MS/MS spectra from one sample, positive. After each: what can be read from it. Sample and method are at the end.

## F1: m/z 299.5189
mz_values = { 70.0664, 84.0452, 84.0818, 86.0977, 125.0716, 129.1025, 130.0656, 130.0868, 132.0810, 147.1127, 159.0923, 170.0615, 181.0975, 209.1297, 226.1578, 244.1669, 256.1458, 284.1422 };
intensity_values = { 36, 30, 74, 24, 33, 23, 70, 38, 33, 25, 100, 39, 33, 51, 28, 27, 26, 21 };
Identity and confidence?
Small ions: 84.0818 C5H10N+, 84.0452 C4H6NO+. No confident formula. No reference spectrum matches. Retention 2.6 min.

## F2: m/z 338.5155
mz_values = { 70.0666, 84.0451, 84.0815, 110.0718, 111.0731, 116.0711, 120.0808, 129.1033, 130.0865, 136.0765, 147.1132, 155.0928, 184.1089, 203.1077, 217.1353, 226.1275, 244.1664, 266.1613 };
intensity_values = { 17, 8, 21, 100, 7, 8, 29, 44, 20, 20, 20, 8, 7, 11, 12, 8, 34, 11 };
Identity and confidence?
Small ions: 136.0765 C8H10NO+, 116.0711 C5H10NO2+, 84.0815 C5H10N+, 84.0451 C4H6NO+. No confident formula. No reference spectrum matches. Retention 2.7 min.

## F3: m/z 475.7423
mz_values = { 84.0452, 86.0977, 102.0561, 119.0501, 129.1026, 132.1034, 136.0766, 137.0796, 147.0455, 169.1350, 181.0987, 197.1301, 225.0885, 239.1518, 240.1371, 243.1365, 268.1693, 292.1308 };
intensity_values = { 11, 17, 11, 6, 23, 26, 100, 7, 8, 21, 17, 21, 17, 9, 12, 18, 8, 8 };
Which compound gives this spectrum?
Small ions: 136.0766 C8H10NO+, 84.0452 C4H6NO+. No confident formula. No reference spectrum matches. Retention 2.9 min.

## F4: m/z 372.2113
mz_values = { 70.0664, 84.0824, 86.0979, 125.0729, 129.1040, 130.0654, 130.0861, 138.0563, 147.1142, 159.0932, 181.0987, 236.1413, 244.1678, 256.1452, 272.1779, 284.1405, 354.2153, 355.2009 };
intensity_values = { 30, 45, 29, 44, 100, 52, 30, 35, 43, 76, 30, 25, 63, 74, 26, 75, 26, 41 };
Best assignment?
C17H30N3O6+; most likely C17H29N3O6 as [M+H]+. No structure assigned. A better scan would help confirm this. (p = 0.71). Retention 2.8 min.
Peak formulas, by exact mass: 130.0654 C9H8N+; 130.0861 C6H12NO2+; 244.1678 C16H22NO+; 256.1452 C15H18N3O+; 284.1405 C16H18N3O2+ loss of CH12O4

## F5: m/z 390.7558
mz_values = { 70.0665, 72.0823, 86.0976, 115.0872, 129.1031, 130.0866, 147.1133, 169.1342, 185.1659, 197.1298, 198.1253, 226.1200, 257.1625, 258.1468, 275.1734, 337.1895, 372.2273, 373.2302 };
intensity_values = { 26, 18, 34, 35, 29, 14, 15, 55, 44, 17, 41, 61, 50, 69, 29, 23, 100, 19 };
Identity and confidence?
Small ions: 169.1342 C9H17N2O+, 115.0872 C5H11N2O+. No confident formula. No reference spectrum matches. Retention 2.8 min.

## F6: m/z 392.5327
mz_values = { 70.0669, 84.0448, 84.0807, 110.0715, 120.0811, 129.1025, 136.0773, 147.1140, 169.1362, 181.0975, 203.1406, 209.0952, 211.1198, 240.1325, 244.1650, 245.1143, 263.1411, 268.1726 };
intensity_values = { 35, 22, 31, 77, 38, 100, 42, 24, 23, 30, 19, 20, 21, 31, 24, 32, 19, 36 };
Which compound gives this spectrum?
Small ions: 84.0807 C5H10N+, 84.0448 C4H6NO+. No confident formula. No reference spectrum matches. Retention 2.6 min.

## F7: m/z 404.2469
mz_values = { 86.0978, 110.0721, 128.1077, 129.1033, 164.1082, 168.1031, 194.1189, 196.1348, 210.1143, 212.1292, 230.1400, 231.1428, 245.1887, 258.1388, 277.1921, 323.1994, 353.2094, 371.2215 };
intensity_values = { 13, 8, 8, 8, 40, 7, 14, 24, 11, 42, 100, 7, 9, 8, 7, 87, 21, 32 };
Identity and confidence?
Small ions: 128.1077 C7H14NO+. No confident formula. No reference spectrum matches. Retention 2.7 min.

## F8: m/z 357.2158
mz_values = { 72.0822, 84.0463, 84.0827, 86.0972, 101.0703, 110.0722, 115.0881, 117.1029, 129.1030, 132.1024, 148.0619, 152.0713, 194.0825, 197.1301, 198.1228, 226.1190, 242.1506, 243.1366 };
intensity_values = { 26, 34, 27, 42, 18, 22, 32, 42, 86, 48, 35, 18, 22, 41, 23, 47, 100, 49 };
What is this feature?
Tentative composition C16H29N4O5+. A better scan would help confirm this. (p = 0.68). Retention 2.7 min.
Candidates for C16H28N4O5 [M+H]+, with the chance of each: 11% Pro-Gln-Ile, CCC(C)C(NC(=O)C(CCC(N)=O)NC(=O)C1CCCN1)C(=O)O; 89% other
Peak formulas, by exact mass: 86.0972 C5H12N+; 101.0703 C4H9N2O+; 117.1029 C5H13N2O+; 132.1024 C6H14NO2+; 152.0713 C8H10NO2+; 194.0825 C10H12NO3+; 198.1228 C9H16N3O2+; 226.1190 C10H16N3O3+; 242.1506 C11H20N3O3+

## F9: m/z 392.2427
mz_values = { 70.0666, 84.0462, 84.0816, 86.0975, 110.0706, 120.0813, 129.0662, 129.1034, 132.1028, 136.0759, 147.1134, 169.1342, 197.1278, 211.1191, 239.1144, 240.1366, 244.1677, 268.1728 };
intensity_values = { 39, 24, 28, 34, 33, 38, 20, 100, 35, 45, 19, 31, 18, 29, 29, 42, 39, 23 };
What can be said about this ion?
Small ions: 169.1342 C9H17N2O+, 132.1028 C6H14NO2+, 86.0975 C5H12N+, 84.0816 C5H10N+. No confident formula. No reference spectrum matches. Retention 2.7 min.

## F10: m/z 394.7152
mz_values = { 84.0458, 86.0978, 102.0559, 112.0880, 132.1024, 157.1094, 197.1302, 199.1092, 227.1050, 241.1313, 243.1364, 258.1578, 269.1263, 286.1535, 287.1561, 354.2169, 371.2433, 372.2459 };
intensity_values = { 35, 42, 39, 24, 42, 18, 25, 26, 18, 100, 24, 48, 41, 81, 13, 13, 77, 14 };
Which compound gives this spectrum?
Small ions: 132.1024 C6H14NO2+, 102.0559 C4H8NO2+. No confident formula. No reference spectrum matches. Retention 2.9 min.

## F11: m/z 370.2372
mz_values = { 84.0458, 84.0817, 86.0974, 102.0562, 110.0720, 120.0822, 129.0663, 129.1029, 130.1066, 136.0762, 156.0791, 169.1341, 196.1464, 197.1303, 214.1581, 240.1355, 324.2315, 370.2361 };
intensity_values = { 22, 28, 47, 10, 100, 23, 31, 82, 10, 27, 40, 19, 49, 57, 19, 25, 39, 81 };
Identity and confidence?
Tentative composition C23H32NO3+. (p = 0.56). Retention 2.9 min.
Peak formulas, by exact mass: 84.0817 C5H10N+; 86.0974 C5H12N+; 136.0762 C8H10NO+; 214.1581 C15H20N+; 324.2315 C22H30NO+ loss of CH2O2; 370.2361 C23H32NO3+ precursor

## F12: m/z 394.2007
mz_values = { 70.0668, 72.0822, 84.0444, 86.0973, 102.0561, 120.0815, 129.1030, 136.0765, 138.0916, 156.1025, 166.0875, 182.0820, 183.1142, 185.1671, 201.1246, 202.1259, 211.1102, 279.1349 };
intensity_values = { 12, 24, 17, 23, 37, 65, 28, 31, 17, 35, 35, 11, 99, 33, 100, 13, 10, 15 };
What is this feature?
Tentatively Glu-Val-Phe, CC(C)C(NC(=O)C(N)CCC(=O)O)C(=O)NC(Cc1ccccc1)C(=O)O or a related isomer (C19H27N3O6, [M+H]+). Likely class: Polypeptides. (p = 0.55). Retention 2.8 min.
Candidates for C19H27N3O6 [M+H]+, with the chance of each: 55% Glu-Val-Phe, CC(C)C(NC(=O)C(N)CCC(=O)O)C(=O)NC(Cc1ccccc1)C(=O)O; 45% other
Peak formulas, by exact mass: 84.0444 C4H6NO+; 86.0973 C5H12N+; 136.0765 C8H10NO+; 138.0916 C8H12NO+; 156.1025 C8H14NO2+; 182.0820 C9H12NO3+; 201.1246 C9H17N2O3+; 279.1349 C14H19N2O4+

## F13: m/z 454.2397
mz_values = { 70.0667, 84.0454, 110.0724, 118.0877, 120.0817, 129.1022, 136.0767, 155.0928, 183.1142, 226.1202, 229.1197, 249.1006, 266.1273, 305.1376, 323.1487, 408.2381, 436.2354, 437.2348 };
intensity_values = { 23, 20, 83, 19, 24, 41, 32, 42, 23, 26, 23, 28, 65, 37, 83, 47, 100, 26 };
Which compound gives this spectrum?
Small ions: 136.0767 C8H10NO+, 84.0454 C4H6NO+. No confident formula. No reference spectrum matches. Retention 2.8 min.

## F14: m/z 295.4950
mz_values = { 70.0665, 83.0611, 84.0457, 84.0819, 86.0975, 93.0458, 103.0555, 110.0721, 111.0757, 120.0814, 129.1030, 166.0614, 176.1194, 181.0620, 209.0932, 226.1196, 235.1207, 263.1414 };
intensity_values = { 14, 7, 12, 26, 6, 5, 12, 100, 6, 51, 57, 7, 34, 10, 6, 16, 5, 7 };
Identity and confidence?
Small ions: 86.0975 C5H12N+, 84.0819 C5H10N+, 83.0611 C4H7N2+. No confident formula. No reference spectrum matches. Retention 2.8 min.

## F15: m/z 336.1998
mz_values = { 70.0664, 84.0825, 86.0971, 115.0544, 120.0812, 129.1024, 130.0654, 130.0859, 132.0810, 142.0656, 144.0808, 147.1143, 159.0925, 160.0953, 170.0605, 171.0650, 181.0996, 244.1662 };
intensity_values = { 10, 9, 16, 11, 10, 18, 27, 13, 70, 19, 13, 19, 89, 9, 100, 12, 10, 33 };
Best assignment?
Small ions: 144.0808 C10H10N+, 132.0810 C9H10N+, 130.0654 C9H8N+, 115.0544 C9H7+, 86.0971 C5H12N+. No confident formula. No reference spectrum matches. Retention 2.6 min.

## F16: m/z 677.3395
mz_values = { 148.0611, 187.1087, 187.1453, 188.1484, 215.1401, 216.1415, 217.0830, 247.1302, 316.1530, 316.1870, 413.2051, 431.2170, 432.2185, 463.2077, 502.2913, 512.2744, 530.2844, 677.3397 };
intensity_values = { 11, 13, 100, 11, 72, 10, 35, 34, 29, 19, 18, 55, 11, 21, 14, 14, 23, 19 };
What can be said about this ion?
Tentative formulas, best first: C36H50N2NaO9+, score 0.46; C33H49N4O11+, score 0.16. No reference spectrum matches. Retention 2.7 min.

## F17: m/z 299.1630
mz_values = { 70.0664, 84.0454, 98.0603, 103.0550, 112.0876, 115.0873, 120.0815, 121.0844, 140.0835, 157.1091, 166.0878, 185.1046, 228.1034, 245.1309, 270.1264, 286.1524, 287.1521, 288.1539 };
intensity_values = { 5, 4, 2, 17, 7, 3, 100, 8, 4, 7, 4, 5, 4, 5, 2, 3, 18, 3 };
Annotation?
Small ions: 103.0550 C8H7+. No confident formula. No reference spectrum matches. Retention 2.7 min.

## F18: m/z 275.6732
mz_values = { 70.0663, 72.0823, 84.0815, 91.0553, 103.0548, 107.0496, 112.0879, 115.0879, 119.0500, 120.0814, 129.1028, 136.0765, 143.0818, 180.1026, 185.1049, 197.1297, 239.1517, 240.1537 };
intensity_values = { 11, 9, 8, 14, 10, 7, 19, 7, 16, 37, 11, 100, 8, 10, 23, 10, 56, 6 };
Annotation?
Small ions: 70.0663 C4H8N+. No confident formula. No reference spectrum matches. Retention 2.7 min.

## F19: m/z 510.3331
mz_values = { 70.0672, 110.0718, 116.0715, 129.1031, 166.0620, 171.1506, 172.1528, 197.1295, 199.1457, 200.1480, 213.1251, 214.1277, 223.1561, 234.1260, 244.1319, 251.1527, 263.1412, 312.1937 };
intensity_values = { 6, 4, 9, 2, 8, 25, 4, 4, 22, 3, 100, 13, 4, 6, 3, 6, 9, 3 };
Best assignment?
Likely CC(C)C(N)C(=O)NC(C(=O)NC(C(=O)N1CCCC1C(=O)N1CCCC1C(=O)O)C(C)C)C(C)C or a close isomer (C25H43N5O6, [M+H]+). Likely class: Polypeptides. (p = 0.76). Retention 2.8 min.
Candidates for C25H43N5O6 [M+H]+, with the chance of each: 76% CC(C)C(N)C(=O)NC(C(=O)NC(C(=O)N1CCCC1C(=O)N1CCCC1C(=O)O)C(C)C)C(C)C; 24% other
Peak formulas, by exact mass: 116.0715 C5H10NO2+; 197.1295 C10H17N2O2+; 234.1260 C17H16N+; 251.1527 C17H19N2+

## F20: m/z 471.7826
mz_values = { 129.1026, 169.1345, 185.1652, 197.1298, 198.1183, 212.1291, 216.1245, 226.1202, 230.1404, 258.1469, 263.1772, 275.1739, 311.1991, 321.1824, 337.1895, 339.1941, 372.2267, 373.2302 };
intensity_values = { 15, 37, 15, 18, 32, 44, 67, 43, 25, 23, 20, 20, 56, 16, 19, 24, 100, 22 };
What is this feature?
Small ions: 169.1345 C9H17N2O+. No confident formula. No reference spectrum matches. Retention 2.7 min.

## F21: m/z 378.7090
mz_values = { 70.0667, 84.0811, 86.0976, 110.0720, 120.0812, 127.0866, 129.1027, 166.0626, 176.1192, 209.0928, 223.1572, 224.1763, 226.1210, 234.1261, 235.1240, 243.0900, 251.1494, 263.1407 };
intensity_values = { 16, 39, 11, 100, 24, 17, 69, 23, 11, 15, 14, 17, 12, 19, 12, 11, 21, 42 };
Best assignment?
Small ions: 86.0976 C5H12N+, 84.0811 C5H10N+. No confident formula. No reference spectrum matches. Retention 2.8 min.

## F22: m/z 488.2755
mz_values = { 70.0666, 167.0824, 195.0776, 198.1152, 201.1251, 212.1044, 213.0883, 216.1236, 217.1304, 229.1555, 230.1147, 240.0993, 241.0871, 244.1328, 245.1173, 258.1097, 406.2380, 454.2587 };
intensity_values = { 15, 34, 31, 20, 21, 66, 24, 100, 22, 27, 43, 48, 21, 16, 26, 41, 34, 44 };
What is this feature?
Tentative formulas, best first: C26H38N3O6+, score 0.42; C22H44NNaO7P+, score 0.41. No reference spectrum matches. Retention 2.7 min.

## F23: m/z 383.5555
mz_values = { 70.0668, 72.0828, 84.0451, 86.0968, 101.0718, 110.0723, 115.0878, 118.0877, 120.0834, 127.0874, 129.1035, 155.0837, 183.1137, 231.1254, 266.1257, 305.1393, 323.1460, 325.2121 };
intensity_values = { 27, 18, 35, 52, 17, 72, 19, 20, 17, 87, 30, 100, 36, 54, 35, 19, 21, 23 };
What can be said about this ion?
Small ions: 127.0874 C6H11N2O+, 101.0718 C4H9N2O+, 86.0968 C5H12N+, 84.0451 C4H6NO+. No confident formula. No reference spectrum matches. Retention 2.8 min.

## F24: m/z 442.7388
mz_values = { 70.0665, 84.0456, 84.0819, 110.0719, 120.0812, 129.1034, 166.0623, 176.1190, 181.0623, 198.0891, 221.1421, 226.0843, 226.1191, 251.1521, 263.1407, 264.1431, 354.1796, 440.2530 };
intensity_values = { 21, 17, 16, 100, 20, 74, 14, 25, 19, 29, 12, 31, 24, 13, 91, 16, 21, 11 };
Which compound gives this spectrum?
Small ions: 84.0819 C5H10N+. No confident formula. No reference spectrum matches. Retention 2.8 min.

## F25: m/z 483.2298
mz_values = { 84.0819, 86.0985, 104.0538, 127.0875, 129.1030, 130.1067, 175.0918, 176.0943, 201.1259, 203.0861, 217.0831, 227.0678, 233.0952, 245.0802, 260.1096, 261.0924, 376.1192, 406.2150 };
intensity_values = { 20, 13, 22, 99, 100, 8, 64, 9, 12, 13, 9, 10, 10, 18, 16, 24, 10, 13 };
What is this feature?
Small ions: 127.0875 C6H11N2O+, 84.0819 C5H10N+. No confident formula. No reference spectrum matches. Retention 2.9 min.

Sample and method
Sample origin: Mus musculus
Instrument: impact
Sample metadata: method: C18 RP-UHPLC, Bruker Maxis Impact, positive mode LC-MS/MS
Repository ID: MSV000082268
